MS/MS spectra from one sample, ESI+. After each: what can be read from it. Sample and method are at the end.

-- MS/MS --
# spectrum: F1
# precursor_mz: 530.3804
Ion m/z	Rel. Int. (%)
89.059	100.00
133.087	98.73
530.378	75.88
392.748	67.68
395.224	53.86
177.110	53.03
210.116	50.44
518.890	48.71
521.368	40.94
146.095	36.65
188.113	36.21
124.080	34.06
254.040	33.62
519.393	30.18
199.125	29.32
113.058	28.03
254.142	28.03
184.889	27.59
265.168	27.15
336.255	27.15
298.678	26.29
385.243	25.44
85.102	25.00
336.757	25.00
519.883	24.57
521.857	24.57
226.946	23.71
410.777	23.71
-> Small ions: 89.059 C4H9O2+, 85.102 C6H13+. Often a marker: 89.059 (polyethylene glycol unit); isomers are possible. Retention time: 8.6 min.

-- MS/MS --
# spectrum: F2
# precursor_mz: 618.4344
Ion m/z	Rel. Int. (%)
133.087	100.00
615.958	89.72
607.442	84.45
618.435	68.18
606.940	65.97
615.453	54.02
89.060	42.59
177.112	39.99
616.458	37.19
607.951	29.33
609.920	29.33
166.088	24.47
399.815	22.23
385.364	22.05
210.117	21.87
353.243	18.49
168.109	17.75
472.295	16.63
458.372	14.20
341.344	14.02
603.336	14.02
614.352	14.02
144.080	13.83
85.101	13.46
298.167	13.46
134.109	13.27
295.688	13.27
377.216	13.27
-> Small ions: 89.060 C4H9O2+, 85.101 C6H13+. Often a marker: 89.060 (polyethylene glycol unit); isomers are possible. Retention time: 8.5 min.

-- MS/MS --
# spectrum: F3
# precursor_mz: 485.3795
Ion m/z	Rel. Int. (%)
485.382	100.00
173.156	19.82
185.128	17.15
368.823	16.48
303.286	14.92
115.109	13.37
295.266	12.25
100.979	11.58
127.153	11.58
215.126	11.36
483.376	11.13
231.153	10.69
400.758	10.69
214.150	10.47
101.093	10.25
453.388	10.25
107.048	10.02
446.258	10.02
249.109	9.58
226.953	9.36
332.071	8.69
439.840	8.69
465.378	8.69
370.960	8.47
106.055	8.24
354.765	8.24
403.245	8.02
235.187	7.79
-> The ion is C26H54NaO6+. Another ion of the same compound would help confirm this. Retention time: 8.3 min.

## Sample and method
Organism: Homo sapiens
Mass spectrometer: maXis
Study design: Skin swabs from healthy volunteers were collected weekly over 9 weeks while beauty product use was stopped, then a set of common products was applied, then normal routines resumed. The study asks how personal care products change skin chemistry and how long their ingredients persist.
Sample: material: skin swab, Arm; method: C18 positive ESI, maXis Q-TOF; time: week 6.5; clinical group: healthy; treatment: common beauty products applied
Dataset: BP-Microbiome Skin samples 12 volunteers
